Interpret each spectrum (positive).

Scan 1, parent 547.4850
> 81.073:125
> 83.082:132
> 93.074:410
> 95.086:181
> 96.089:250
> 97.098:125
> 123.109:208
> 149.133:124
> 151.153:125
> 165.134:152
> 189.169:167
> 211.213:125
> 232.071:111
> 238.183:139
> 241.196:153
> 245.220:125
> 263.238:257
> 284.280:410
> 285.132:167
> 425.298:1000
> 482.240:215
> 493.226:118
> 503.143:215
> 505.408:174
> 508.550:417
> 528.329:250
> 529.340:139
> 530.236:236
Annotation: Best ion formula, uncertain: C32H68O4P+. RT = 489 s

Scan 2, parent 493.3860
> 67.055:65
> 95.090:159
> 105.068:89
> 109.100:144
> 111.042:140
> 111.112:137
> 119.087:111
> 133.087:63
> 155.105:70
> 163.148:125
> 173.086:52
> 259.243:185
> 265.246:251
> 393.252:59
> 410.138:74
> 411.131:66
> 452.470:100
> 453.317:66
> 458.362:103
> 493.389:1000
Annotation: Unknown. RT = 502 s

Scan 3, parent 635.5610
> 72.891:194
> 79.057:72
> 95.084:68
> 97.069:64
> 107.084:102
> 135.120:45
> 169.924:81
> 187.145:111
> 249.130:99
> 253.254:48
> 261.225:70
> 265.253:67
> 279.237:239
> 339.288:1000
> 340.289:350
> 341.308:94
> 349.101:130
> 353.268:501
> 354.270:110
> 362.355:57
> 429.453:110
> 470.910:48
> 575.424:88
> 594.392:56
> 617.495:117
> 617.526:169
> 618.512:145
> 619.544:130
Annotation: Best ion formula, uncertain: C40H75O5+. RT = 496 s

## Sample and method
Instrument: Xevo TQ MS
Run type: blank
Dataset: L psaliote H35 pure compared on three substrates
Accession: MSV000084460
